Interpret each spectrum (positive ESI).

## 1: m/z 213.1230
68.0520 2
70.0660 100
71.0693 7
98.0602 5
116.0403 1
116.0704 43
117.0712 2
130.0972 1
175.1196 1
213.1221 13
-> [M+H]+ of C10H16N2O3; probably Pro-Pro, O=C(O)C1CCCN1C(=O)C1CCCN1 or a near isomer. Class: Carboxylic acids and derivatives. Estimated probability 0.74. Elutes at 0.3 min.
Fragment ions: 70.0660: C4H8N+ | 98.0602: C5H8NO+ | 116.0704: C5H10NO2+ (C5H7NO lost) | 213.1221: precursor
Possible structures for C10H16N2O3 [M+H]+ (probability): Pro-Pro, O=C(O)C1CCCN1C(=O)C1CCCN1 (74%) | not listed (26%)

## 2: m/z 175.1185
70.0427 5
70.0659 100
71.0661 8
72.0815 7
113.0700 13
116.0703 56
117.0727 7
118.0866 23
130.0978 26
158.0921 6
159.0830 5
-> [M+H]+ of C6H14N4O2, probably Arginine, NC(N)=NCCCC(N)C(=O)O. Class: Carboxylic acids and derivatives. Estimated probability 0.82. Elutes at 0.3 min.
Fragment ions: 70.0659: C4H8N+ | 72.0815: C4H10N+ | 113.0700: C5H9N2O+ (CH6N2O lost) | 116.0703: C5H10NO2+ (piece *CCCC(N)C(=O)O) | 118.0866: C5H12NO2+ (piece *CCCC(N)C(=O)O) | 130.0978: C5H12N3O+ (CH3NO lost) | 158.0921: C6H12N3O2+ (NH3 lost)
Possible structures for C6H14N4O2 [M+H]+ (probability): Arginine, NC(N)=NCCCC(N)C(=O)O (82%) | not listed (18%)

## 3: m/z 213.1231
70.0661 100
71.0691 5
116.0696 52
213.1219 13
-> [M+H]+ of C10H16N2O3; probably Pro-Pro, O=C(O)C1CCCN1C(=O)C1CCCN1 or a near isomer. Estimated probability 0.74. Elutes at 0.3 min.
Fragment ions: 70.0661: C4H8N+ | 116.0696: C5H10NO2+ (C5H7NO lost) | 213.1219: precursor
Possible structures for C10H16N2O3 [M+H]+ (probability): Pro-Pro, O=C(O)C1CCCN1C(=O)C1CCCN1 (74%) | not listed (26%)

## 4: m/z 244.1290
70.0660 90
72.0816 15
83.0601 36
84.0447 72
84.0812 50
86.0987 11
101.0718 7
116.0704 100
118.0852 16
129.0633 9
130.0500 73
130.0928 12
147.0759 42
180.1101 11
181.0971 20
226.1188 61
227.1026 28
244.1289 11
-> Tentatively glutaminylproline, NC(=O)CCC(N)C(=O)N1CCCC1C(=O)O or a related isomer (C10H17N3O4, [M+H]+). Estimated probability 0.57. Elutes at 0.3 min.
Fragment ions: 70.0660: C4H8N+ | 72.0816: C4H10N+ | 83.0601: C4H7N2+ | 84.0447: C4H6NO+ | 84.0812: C5H10N+ | 101.0718: C4H9N2O+ | 116.0704: C5H10NO2+ | 118.0852: C5H12NO2+ | 130.0500: C5H8NO3+ | 147.0759: C5H11N2O3+ (C5H7NO lost) | 181.0971: C9H13N2O2+ (CH5NO2 lost) | 226.1188: C10H16N3O3+ (H2O lost) | 227.1026: C10H15N2O4+ (NH3 lost) | 244.1289: precursor
Possible structures for C10H17N3O4 [M+H]+ (probability): glutaminylproline, NC(=O)CCC(N)C(=O)N1CCCC1C(=O)O (57%) | not listed (43%)

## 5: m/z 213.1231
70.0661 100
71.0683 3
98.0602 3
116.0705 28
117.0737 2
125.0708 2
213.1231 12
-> [M+H]+ of C10H16N2O3; probably Pro-Pro, O=C(O)C1CCCN1C(=O)C1CCCN1 or a near isomer. Class: Carboxylic acids and derivatives. Estimated probability 0.74. Elutes at 0.4 min.
Fragment ions: 70.0661: C4H8N+ | 116.0705: C5H10NO2+ (C5H7NO lost) | 213.1231: precursor
Possible structures for C10H16N2O3 [M+H]+ (probability): Pro-Pro, O=C(O)C1CCCN1C(=O)C1CCCN1 (74%) | not listed (26%)

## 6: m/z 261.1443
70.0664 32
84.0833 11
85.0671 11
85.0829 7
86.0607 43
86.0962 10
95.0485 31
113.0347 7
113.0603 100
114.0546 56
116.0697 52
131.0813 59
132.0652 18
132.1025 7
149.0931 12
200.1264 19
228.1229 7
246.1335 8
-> [M+H]+ of C11H20N2O5, probably CC(=CC(=O)N(O)CCCC(N)C(=O)O)CCO. Class: Carboxylic acids and derivatives. Estimated probability 0.76. Elutes at 0.4 min.
Fragment ions: 86.0607: C4H8NO+ | 86.0962: C5H12N+ | 95.0485: C6H7O+ | 113.0347: C4H5N2O2+ | 113.0603: C6H9O2+ (piece *C(=O)C=C(C)CCO) | 114.0546: C5H8NO2+ | 116.0697: C5H10NO2+ (piece *CCCC(N)C(=O)O) | 131.0813: C5H11N2O2+ | 132.0652: C5H10NO3+ | 132.1025: C6H14NO2+ | 200.1264: C10H18NO3+ (CH3NO2 lost)
Possible structures for C11H20N2O5 [M+H]+ (probability): CC(=CC(=O)N(O)CCCC(N)C(=O)O)CCO (76%) | not listed (24%)

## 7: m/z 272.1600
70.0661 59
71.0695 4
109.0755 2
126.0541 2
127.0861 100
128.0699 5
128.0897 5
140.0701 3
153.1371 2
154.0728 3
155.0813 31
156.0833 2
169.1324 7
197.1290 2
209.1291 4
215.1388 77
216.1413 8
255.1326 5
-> Tentatively Gly-Pro-Val, CC(C)C(NC(=O)C1CCCN1C(=O)CN)C(=O)O or a related isomer (C12H21N3O4, [M+H]+). Estimated probability 0.66. Elutes at 0.5 min.
Fragment ions: 70.0661: C4H8N+ | 127.0861: C6H11N2O+ | 128.0699: C6H10NO2+ | 155.0813: C7H11N2O2+ | 169.1324: C9H17N2O+ | 215.1388: C10H19N2O3+ (C2H3NO lost) | 255.1326: C12H19N2O4+ (NH3 lost)
Possible structures for C12H21N3O4 [M+H]+ (probability): Gly-Pro-Val, CC(C)C(NC(=O)C1CCCN1C(=O)CN)C(=O)O (66%) | not listed (34%)

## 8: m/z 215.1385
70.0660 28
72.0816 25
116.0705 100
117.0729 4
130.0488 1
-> [M+H]+ of C10H18N2O3; probably Valylproline, CC(C)C(N)C(=O)N1CCCC1C(=O)O or a near isomer. Class: Carboxylic acids and derivatives. Estimated probability 0.77. Elutes at 0.5 min.
Fragment ions: 70.0660: C4H8N+ | 72.0816: C4H10N+ | 116.0705: C5H10NO2+ (C5H9NO lost)
Possible structures for C10H18N2O3 [M+H]+ (probability): Valylproline, CC(C)C(N)C(=O)N1CCCC1C(=O)O (77%) | not listed (23%)

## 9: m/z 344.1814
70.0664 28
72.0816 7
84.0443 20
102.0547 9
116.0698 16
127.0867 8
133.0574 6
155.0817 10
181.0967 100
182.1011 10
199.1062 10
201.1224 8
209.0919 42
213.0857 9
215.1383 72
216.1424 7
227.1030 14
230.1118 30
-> Tentatively Glu-Pro-Val, CC(C)C(NC(=O)C1CCCN1C(=O)C(N)CCC(=O)O)C(=O)O or a related isomer (C15H25N3O6, [M+H]+). Estimated probability 0.53. Elutes at 0.5 min.
Fragment ions: 72.0816: C4H10N+ | 84.0443: C4H6NO+ | 102.0547: C4H8NO2+ | 116.0698: C5H10NO2+ | 127.0867: C6H11N2O+ | 155.0817: C7H11N2O2+ | 181.0967: C9H13N2O2+ | 199.1062: C9H15N2O3+ | 201.1224: C9H17N2O3+ | 209.0919: C10H13N2O3+ | 213.0857: C9H13N2O4+ | 215.1383: C10H19N2O3+ | 227.1030: C10H15N2O4+ | 230.1118: C9H16N3O4+
Possible structures for C15H25N3O6 [M+H]+ (probability): Glu-Pro-Val, CC(C)C(NC(=O)C1CCCN1C(=O)C(N)CCC(=O)O)C(=O)O (53%) | Glu-Val-Pro, CC(C)C(NC(=O)C(N)CCC(=O)O)C(=O)N1CCCC1C(=O)O (4%) | not listed (43%)

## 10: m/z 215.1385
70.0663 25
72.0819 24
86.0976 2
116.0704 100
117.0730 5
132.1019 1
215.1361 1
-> Ion formula C10H19N2O3+; adduct and structure open. Class: Carboxylic acids and derivatives. A better scan would help confirm this. Estimated probability 0.98. Elutes at 0.6 min.
Fragment ions: 116.0704: C5H10NO2+ (C5H9NO lost) | 215.1361: precursor

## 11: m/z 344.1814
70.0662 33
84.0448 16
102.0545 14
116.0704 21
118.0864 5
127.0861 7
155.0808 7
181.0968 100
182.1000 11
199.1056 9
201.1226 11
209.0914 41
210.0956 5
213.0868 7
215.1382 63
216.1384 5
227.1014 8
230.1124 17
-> Tentatively Glu-Pro-Val, CC(C)C(NC(=O)C1CCCN1C(=O)C(N)CCC(=O)O)C(=O)O or a related isomer (C15H25N3O6, [M+H]+). Estimated probability 0.53. Elutes at 0.6 min.
Fragment ions: 84.0448: C4H6NO+ | 102.0545: C4H8NO2+ | 116.0704: C5H10NO2+ | 118.0864: C5H12NO2+ | 127.0861: C6H11N2O+ | 155.0808: C7H11N2O2+ | 181.0968: C9H13N2O2+ | 199.1056: C9H15N2O3+ | 201.1226: C9H17N2O3+ | 209.0914: C10H13N2O3+ | 213.0868: C9H13N2O4+ | 215.1382: C10H19N2O3+ | 216.1384: C14H18NO+ | 227.1014: C10H15N2O4+ | 230.1124: C9H16N3O4+
Possible structures for C15H25N3O6 [M+H]+ (probability): Glu-Pro-Val, CC(C)C(NC(=O)C1CCCN1C(=O)C(N)CCC(=O)O)C(=O)O (53%) | Glu-Val-Pro, CC(C)C(NC(=O)C(N)CCC(=O)O)C(=O)N1CCCC1C(=O)O (4%) | not listed (43%)

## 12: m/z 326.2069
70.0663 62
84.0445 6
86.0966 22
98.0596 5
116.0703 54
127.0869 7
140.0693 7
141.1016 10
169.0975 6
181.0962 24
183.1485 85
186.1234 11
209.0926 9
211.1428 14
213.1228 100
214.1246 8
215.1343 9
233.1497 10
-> Tentatively Ile-Pro-Pro, CCC(C)C(N)C(=O)N1CCCC1C(=O)N1CCCC1C(=O)O or a related isomer (C16H27N3O4, [M+H]+). Class: Polypeptides. Estimated probability 0.51. Elutes at 0.7 min.
Fragment ions: 84.0445: C4H6NO+ | 86.0966: C5H12N+ | 98.0596: C5H8NO+ | 116.0703: C5H10NO2+ | 127.0869: C6H11N2O+ | 140.0693: C7H10NO2+ | 141.1016: C7H13N2O+ | 169.0975: C8H13N2O2+ | 181.0962: C9H13N2O2+ | 183.1485: C10H19N2O+ | 186.1234: C8H16N3O2+ | 209.0926: C10H13N2O3+ | 211.1428: C11H19N2O2+ | 213.1228: C10H17N2O3+ | 233.1497: C10H21N2O4+ (C6H7N lost)
Possible structures for C16H27N3O4 [M+H]+ (probability): Ile-Pro-Pro, CCC(C)C(N)C(=O)N1CCCC1C(=O)N1CCCC1C(=O)O (34%) | Leu-Pro-Pro, CC(C)CC(N)C(=O)N1CCCC1C(=O)N1CCCC1C(=O)O (30%) | not listed (36%)

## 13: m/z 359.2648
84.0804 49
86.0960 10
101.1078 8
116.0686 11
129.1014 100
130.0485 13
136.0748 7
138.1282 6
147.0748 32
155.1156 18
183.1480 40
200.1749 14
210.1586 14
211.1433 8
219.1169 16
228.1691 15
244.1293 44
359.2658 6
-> Tentative composition C17H35N4O4+. Estimated probability 0.56. Elutes at 0.7 min.
Fragment ions: 84.0804: C5H10N+ | 86.0960: C5H12N+ | 101.1078: C5H13N2+ | 129.1014: C6H13N2O+ | 136.0748: C8H10NO+ | 138.1282: C9H16N+ | 147.0748: C5H11N2O3+ | 183.1480: C10H19N2O+ | 200.1749: C10H22N3O+ | 210.1586: C11H20N3O+ | 211.1433: C11H19N2O2+ | 228.1691: C11H22N3O2+ | 244.1293: C10H18N3O4+ | 359.2658: precursor
Possible structures for C17H34N4O4 [M+H]+ (probability): Lys-Val-Ile, CCC(C)C(NC(=O)C(NC(=O)C(N)CCCCN)C(C)C)C(=O)O (15%) | Lys-Val-Leu, CC(C)CC(NC(=O)C(NC(=O)C(N)CCCCN)C(C)C)C(=O)O (10%) | Lys-Ile-Val, CCC(C)C(NC(=O)C(N)CCCCN)C(=O)NC(C(=O)O)C(C)C (3%) | not listed (72%)

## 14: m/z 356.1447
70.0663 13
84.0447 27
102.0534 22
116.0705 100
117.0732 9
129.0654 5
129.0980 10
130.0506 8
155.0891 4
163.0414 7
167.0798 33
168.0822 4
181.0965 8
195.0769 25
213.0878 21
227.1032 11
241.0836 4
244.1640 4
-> Ion C15H22N3O7+, likely [M+H]+ of C15H21N3O7; structure open. Estimated probability 0.70. Elutes at 0.8 min.
Fragment ions: 84.0447: C4H6NO+ | 102.0534: C4H8NO2+ | 116.0705: C5H10NO2+ | 129.0654: C5H9N2O2+ | 130.0506: C5H8NO3+ | 167.0798: C8H11N2O2+ | 181.0965: C9H13N2O2+ | 195.0769: C9H11N2O3+ | 213.0878: C9H13N2O4+ | 227.1032: C10H15N2O4+
Possible structures (probability): Glu-Glu-Pro, NC(CCC(=O)O)C(=O)NC(CCC(=O)O)C(=O)N1CCCC1C(=O)O as [M+H-H2O]+ (18%) | O=C(O)CCC(NC(=O)C1CCC(=O)N1)C(=O)N1CCCC1C(=O)O as [M+H]+ (in silico) (13%) | not listed (69%)

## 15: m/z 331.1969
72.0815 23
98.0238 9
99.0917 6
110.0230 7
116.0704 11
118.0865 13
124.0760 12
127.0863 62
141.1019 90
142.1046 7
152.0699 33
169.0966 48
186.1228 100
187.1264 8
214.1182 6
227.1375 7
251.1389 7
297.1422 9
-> Tentatively Asn-Val-Val, CC(C)C(NC(=O)C(NC(=O)C(N)CC(N)=O)C(C)C)C(=O)O or a related isomer (C14H26N4O5, [M+H]+). Estimated probability 0.61. Elutes at 0.8 min.
Fragment ions: 72.0815: C4H10N+ | 98.0238: C4H4NO2+ | 99.0917: C5H11N2+ | 110.0230: C5H4NO2+ | 116.0704: C5H10NO2+ | 118.0865: C5H12NO2+ | 124.0760: C7H10NO+ | 127.0863: C6H11N2O+ | 141.1019: C7H13N2O+ | 152.0699: C8H10NO2+ | 169.0966: C8H13N2O2+ | 186.1228: C8H16N3O2+ | 214.1182: C9H16N3O3+ | 227.1375: C11H19N2O3+ | 251.1389: C13H19N2O3+ (CH8N2O2 lost)
Possible structures for C14H26N4O5 [M+H]+ (probability): Asn-Val-Val, CC(C)C(NC(=O)C(NC(=O)C(N)CC(N)=O)C(C)C)C(=O)O (61%) | not listed (39%)

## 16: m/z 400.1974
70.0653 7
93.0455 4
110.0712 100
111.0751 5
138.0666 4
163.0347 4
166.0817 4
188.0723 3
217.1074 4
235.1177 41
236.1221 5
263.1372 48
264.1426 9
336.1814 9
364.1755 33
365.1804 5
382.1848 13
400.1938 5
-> [M+H]+ of C20H25N5O4; probably NC(Cc1cnc[nH]1)C(=O)N1CCCC1C(=O)NC(Cc1ccccc1)C(=O)O or a near isomer. Class: Polypeptides. Estimated probability 0.76. Elutes at 1.0 min.
Fragment ions: 70.0653: C4H8N+ | 110.0712: C5H8N3+ | 138.0666: C6H8N3O+ | 235.1177: C11H15N4O2+ | 263.1372: C14H19N2O3+ | 336.1814: C19H22N5O+ (CH2O2 + H2O lost) | 364.1755: C20H22N5O2+ (2 H2O lost) | 382.1848: C20H24N5O3+ (H2O lost) | 400.1938: precursor
Possible structures for C20H25N5O4 [M+H]+ (probability): NC(Cc1cnc[nH]1)C(=O)N1CCCC1C(=O)NC(Cc1ccccc1)C(=O)O (76%) | not listed (24%)

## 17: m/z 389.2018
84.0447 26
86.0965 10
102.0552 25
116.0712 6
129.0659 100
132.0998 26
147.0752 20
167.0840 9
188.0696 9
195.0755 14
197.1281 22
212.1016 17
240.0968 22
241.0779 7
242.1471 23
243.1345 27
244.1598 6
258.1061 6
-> Tentatively Glu-Gln-Leu, CC(C)CC(NC(=O)C(CCC(N)=O)NC(=O)C(N)CCC(=O)O)C(=O)O or a related isomer (C16H28N4O7, [M+H]+). Estimated probability 0.51. Elutes at 1.0 min.
Fragment ions: 84.0447: C4H6NO+ | 86.0965: C5H12N+ | 102.0552: C4H8NO2+ | 116.0712: C5H10NO2+ | 129.0659: C5H9N2O2+ | 147.0752: C5H11N2O3+ | 167.0840: C13H11+ | 188.0696: C11H10NO2+ | 195.0755: C9H11N2O3+ | 197.1281: C10H17N2O2+ | 212.1016: C9H14N3O3+ | 240.0968: C10H14N3O4+ | 241.0779: C5H13N4O7+ | 243.1345: C11H19N2O4+ | 258.1061: C10H16N3O5+
Possible structures for C16H28N4O7 [M+H]+ (probability): Glu-Gln-Leu, CC(C)CC(NC(=O)C(CCC(N)=O)NC(=O)C(N)CCC(=O)O)C(=O)O (24%) | Glu-Gln-Ile, CCC(C)C(NC(=O)C(CCC(N)=O)NC(=O)C(N)CCC(=O)O)C(=O)O (6%) | Gln-Glu-Leu, CC(C)CC(NC(=O)C(CCC(=O)O)NC(=O)C(N)CCC(N)=O)C(=O)O (3%) | not listed (67%)

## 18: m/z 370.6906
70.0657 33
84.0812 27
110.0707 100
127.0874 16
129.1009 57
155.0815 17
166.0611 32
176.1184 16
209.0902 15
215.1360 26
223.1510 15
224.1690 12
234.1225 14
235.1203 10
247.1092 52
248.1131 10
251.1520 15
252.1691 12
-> By mass alone: 84.0812 C5H10N+, 70.0657 C4H8N+. No confident formula. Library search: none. Elutes at 1.2 min.

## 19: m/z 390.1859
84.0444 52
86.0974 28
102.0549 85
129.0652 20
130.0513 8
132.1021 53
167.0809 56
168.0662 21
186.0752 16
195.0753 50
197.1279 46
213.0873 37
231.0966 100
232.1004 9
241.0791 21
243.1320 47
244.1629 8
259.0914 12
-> Tentatively Glu-Glu-Ile, CCC(C)C(NC(=O)C(CCC(=O)O)NC(=O)C(N)CCC(=O)O)C(=O)O or a related isomer (C16H27N3O8, [M+H]+). Estimated probability 0.52. Elutes at 1.2 min.
Fragment ions: 84.0444: C4H6NO+ | 86.0974: C5H12N+ | 102.0549: C4H8NO2+ | 129.0652: C5H9N2O2+ | 132.1021: C6H14NO2+ | 167.0809: C8H11N2O2+ | 168.0662: C8H10NO3+ | 186.0752: C8H12NO4+ | 195.0753: C9H11N2O3+ | 197.1279: C10H17N2O2+ | 213.0873: C9H13N2O4+ | 231.0966: C9H15N2O5+ | 243.1320: C11H19N2O4+ | 244.1629: C11H22N3O3+ | 259.0914: C10H15N2O6+
Possible structures for C16H27N3O8 [M+H]+ (probability): Glu-Glu-Leu, CC(C)CC(NC(=O)C(CCC(=O)O)NC(=O)C(N)CCC(=O)O)C(=O)O (30%) | Glu-Glu-Ile, CCC(C)C(NC(=O)C(CCC(=O)O)NC(=O)C(N)CCC(=O)O)C(=O)O (8%) | not listed (62%)

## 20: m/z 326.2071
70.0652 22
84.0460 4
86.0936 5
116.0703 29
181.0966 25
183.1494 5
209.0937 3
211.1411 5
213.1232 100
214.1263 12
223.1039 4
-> Tentatively Ile-Pro-Pro, CCC(C)C(N)C(=O)N1CCCC1C(=O)N1CCCC1C(=O)O or a related isomer (C16H27N3O4, [M+H]+). Class: Polypeptides. Estimated probability 0.52. Elutes at 1.2 min.
Fragment ions: 70.0652: C4H8N+ | 116.0703: C5H10NO2+ | 181.0966: C9H13N2O2+ | 183.1494: C10H19N2O+ | 213.1232: C10H17N2O3+
Possible structures for C16H27N3O4 [M+H]+ (probability): Ile-Pro-Pro, CCC(C)C(N)C(=O)N1CCCC1C(=O)N1CCCC1C(=O)O (34%) | Leu-Pro-Pro, CC(C)CC(N)C(=O)N1CCCC1C(=O)N1CCCC1C(=O)O (30%) | not listed (36%)

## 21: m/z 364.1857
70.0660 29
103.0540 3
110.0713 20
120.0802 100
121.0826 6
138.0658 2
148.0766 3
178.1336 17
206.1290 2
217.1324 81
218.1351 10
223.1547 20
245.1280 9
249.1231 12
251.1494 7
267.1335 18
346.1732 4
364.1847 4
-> Tentatively Pro-Phe-Thr, CC(O)C(NC(=O)C(Cc1ccccc1)NC(=O)C1CCCN1)C(=O)O or a related isomer (C18H25N3O5, [M+H]+). Estimated probability 0.51. Elutes at 1.3 min.
Fragment ions: 70.0660: C4H8N+ | 110.0713: C5H8N3+ | 120.0802: C8H10N+ | 178.1336: C10H16N3+ | 217.1324: C13H17N2O+ | 245.1280: C14H17N2O2+ | 249.1231: C13H17N2O3+ | 267.1335: C13H19N2O4+ (C5H7NO lost) | 364.1847: precursor
Possible structures for C18H25N3O5 [M+H]+ (probability): Pro-Phe-Thr, CC(O)C(NC(=O)C(Cc1ccccc1)NC(=O)C1CCCN1)C(=O)O (38%) | not listed (62%)

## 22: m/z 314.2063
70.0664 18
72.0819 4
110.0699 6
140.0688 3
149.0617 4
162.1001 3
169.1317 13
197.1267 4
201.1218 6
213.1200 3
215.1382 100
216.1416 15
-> Tentatively Val-Pro-Val, CC(C)C(N)C(=O)N1CCCC1C(=O)NC(C(=O)O)C(C)C or a related isomer (C15H27N3O4, [M+H]+). Estimated probability 0.56. Elutes at 1.3 min.
Fragment ions: 110.0699: C5H8N3+ | 169.1317: C9H17N2O+ | 197.1267: C10H17N2O2+ | 201.1218: C9H17N2O3+ | 215.1382: C10H19N2O3+ (C5H9NO lost)
Possible structures for C15H27N3O4 [M+H]+ (probability): Val-Pro-Val, CC(C)C(N)C(=O)N1CCCC1C(=O)NC(C(=O)O)C(C)C (56%) | not listed (44%)

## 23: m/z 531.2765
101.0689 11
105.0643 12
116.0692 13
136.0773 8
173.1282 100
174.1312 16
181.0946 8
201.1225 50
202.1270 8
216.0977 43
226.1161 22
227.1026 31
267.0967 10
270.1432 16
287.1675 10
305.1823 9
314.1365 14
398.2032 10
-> By mass alone: 116.0692 C5H10NO2+, 105.0643 C3H9N2O2+. No confident formula. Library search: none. Elutes at 1.3 min.

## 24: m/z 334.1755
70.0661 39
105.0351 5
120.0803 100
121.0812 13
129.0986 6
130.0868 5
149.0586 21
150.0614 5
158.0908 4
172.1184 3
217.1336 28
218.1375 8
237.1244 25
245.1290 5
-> Tentatively Pro-Phe-Ala, CC(NC(=O)C(Cc1ccccc1)NC(=O)C1CCCN1)C(=O)O or a related isomer (C17H23N3O4, [M+H]+). Estimated probability 0.51. Elutes at 1.4 min.
Fragment ions: 70.0661: C4H8N+ | 120.0803: C8H10N+ | 130.0868: C6H12NO2+ | 149.0586: C9H9O2+ | 158.0908: C6H12N3O2+ | 217.1336: C13H17N2O+ | 237.1244: C12H17N2O3+ (C5H7NO lost) | 245.1290: C14H17N2O2+ (C3H7NO2 lost)
Possible structures for C17H23N3O4 [M+H]+ (probability): Pro-Phe-Ala, CC(NC(=O)C(Cc1ccccc1)NC(=O)C1CCCN1)C(=O)O (39%) | not listed (61%)

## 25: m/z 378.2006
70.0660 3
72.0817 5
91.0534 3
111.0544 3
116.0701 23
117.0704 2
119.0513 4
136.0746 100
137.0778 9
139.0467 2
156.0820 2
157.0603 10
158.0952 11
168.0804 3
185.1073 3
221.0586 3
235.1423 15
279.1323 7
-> [M+H]+ of C19H27N3O5; probably Tyr-Val-Pro, CC(C)C(NC(=O)C(N)Cc1ccc(O)cc1)C(=O)N1CCCC1C(=O)O or a near isomer. Class: Carboxylic acids and derivatives. Estimated probability 0.76. Elutes at 1.6 min.
Fragment ions: 72.0817: C4H10N+ | 116.0701: C5H10NO2+ | 136.0746: C8H10NO+ | 157.0603: C6H9N2O3+ | 158.0952: C11H12N+ | 235.1423: C13H19N2O2+ | 279.1323: C14H19N2O4+ (C5H9NO lost)
Possible structures for C19H27N3O5 [M+H]+ (probability): Tyr-Val-Pro, CC(C)C(NC(=O)C(N)Cc1ccc(O)cc1)C(=O)N1CCCC1C(=O)O (76%) | not listed (24%)

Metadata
Source given for the study: food metagenome
MS platform: maXis
Method: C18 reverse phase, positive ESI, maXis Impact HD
Material: food
Extract: ethanol-water
Dataset: GFOP - Food - Plate1-26;28
Keywords: Food, Global FoodOmics, GFOP, Beverage
